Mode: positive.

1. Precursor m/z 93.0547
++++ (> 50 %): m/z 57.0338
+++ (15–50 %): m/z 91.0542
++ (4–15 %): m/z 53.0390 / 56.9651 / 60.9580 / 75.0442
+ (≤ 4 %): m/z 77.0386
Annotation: [M+H]+ of C3H8O3; best candidate, uncertain: Glycerol, OCC(O)CO. Class: Organooxygen compounds. RT 0.8 min.
Annotated peaks: m/z 75.0442 C3H7O2+; m/z 57.0338 C3H5O+
Structure candidates for C3H8O3 [M+H]+, most likely first: Glycerol, OCC(O)CO 0.57; other 0.43

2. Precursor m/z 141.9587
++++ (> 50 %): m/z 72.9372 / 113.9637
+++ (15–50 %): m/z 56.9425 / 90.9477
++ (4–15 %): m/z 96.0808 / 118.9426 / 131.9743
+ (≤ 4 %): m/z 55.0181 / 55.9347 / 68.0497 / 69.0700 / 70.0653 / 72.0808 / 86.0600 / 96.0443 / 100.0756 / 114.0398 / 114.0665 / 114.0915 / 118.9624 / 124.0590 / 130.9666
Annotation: Likely inorganic or metal-containing ion. RT 0.8 min.

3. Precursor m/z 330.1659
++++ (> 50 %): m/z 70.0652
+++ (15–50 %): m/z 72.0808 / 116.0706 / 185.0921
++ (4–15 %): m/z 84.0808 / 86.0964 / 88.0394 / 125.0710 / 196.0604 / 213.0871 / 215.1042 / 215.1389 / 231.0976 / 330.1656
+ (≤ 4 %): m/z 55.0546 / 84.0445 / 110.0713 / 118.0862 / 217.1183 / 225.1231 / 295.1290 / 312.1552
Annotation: Likely Val-Asp-Pro, CC(C)C(N)C(=O)NC(CC(=O)O)C(=O)N1CCCC1C(=O)O or a close isomer (C14H23N3O6, [M+H]+). Class: Carboxylic acids and derivatives. RT 0.8 min.
Annotated peaks: m/z 330.1656 precursor; m/z 231.0976 C9H15N2O5+; m/z 215.1389 C10H19N2O3+; m/z 213.0871 C9H13N2O4+; m/z 196.0604 C9H10NO4+; m/z 185.0921 C8H13N2O3+; m/z 125.0710 C6H9N2O+; m/z 116.0706 C5H10NO2+; m/z 88.0394 C3H6NO2+; m/z 86.0964 C5H12N+; m/z 84.0808 C5H10N+; m/z 72.0808 C4H10N+; m/z 70.0652 C4H8N+
Structure candidates for C14H23N3O6 [M+H]+, most likely first: Val-Asp-Pro, CC(C)C(N)C(=O)NC(CC(=O)O)C(=O)N1CCCC1C(=O)O 0.76; other 0.24

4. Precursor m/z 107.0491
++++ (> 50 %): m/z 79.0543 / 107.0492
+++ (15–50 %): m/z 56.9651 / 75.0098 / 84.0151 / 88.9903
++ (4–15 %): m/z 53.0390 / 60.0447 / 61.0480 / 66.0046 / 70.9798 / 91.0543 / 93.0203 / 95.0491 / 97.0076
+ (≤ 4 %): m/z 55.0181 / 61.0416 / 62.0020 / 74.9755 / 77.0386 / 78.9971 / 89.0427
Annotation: Ion formula C7H7O+; adduct and structure open. RT 0.8 min.

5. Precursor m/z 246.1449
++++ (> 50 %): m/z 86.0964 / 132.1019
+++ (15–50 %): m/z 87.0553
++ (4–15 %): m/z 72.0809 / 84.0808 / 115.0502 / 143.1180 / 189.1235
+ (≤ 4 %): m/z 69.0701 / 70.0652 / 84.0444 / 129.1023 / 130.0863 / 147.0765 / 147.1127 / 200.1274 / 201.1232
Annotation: Tentatively Gly-Gly-Leu, CC(C)CC(NC(=O)CNC(=O)CN)C(=O)O or a related isomer (C10H19N3O4, [M+H]+). Class: Carboxylic acids and derivatives. RT 0.8 min.
Annotated peaks: m/z 189.1235 C8H17N2O3+; m/z 143.1180 C7H15N2O+; m/z 132.1019 C6H14NO2+; m/z 115.0502 C4H7N2O2+; m/z 87.0553 C3H7N2O+; m/z 86.0964 C5H12N+; m/z 84.0808 C5H10N+; m/z 72.0809 C4H10N+
Structure candidates for C10H19N3O4 [M+H]+, most likely first: Gly-Gly-Leu, CC(C)CC(NC(=O)CNC(=O)CN)C(=O)O 0.61; Gly-Gly-Ile, CCC(C)C(NC(=O)CNC(=O)CN)C(=O)O 0.04; other 0.35

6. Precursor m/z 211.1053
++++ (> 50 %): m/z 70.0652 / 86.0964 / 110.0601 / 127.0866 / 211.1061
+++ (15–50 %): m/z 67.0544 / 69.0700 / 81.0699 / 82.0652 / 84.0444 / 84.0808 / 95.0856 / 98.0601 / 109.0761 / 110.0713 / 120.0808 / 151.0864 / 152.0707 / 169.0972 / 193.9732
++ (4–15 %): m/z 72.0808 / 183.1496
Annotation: C8H16N2NaO3+; most likely C8H16N2O3 as [M+Na]+. No structure assigned. Another ion of the same compound would help confirm this. RT 0.9 min.
Annotated peaks: m/z 211.1061 precursor; m/z 169.0972 C8H13N2O2+; m/z 152.0707 C8H10NO2+; m/z 151.0864 C8H11N2O+; m/z 127.0866 C6H11N2O+; m/z 120.0808 C8H10N+; m/z 110.0601 C6H8NO+; m/z 109.0761 C6H9N2+; m/z 98.0601 C5H8NO+; m/z 95.0856 C7H11+; m/z 86.0964 C5H12N+; m/z 84.0808 C5H10N+; m/z 84.0444 C4H6NO+; m/z 82.0652 C5H8N+; m/z 81.0699 C6H9+; m/z 72.0808 C4H10N+; m/z 70.0652 C4H8N+; m/z 69.0700 C5H9+; m/z 67.0544 C5H7+

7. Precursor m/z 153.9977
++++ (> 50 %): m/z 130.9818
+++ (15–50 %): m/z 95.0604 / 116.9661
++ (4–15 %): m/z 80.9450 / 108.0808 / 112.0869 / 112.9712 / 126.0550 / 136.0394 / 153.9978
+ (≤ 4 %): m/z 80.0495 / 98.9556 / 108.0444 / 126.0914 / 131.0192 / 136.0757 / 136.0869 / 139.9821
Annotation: Likely inorganic or metal-containing ion. A better scan would help confirm this. RT 0.9 min.

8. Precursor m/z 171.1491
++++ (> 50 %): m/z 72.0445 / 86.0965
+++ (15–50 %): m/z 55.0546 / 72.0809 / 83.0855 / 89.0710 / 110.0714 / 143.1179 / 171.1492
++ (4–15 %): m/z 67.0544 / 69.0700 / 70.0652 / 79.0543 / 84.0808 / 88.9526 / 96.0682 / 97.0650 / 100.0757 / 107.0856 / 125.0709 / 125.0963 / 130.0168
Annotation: C9H19N2O+; most likely C9H18N2O as [M+H]+. No structure assigned. RT 0.9 min.
Annotated peaks: m/z 171.1492 precursor; m/z 143.1179 C7H15N2O+; m/z 125.0963 C8H13O+; m/z 107.0856 C8H11+; m/z 100.0757 C5H10NO+; m/z 97.0650 C6H9O+; m/z 89.0710 C3H9N2O+; m/z 86.0965 C5H12N+; m/z 84.0808 C5H10N+; m/z 83.0855 C6H11+; m/z 79.0543 C6H7+; m/z 72.0809 C4H10N+; m/z 72.0445 C3H6NO+; m/z 70.0652 C4H8N+; m/z 69.0700 C5H9+; m/z 67.0544 C5H7+; m/z 55.0546 C4H7+
Structure candidates for C9H18N2O [M+H]+, most likely first: 3-Cyclohexyl-1,1-dimethylurea, CN(C)C(=O)NC1CCCCC1 0.14; [(E)-hex-2-enyl] N,N-dimethylcarbamimidate, CCCC=CCOC(=N)N(C)C 0.04; other 0.82

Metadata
Sample origin: Mus musculus
Acquired on: Q Exactive
Study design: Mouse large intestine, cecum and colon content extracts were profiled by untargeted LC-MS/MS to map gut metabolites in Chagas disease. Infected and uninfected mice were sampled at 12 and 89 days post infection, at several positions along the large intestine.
Material: colon contents
Treatment: Trypanosoma cruzi infection
Time: 89 days post infection
Method: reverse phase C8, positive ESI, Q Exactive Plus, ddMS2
Study: Mice GIMap Large-Intestine Positive
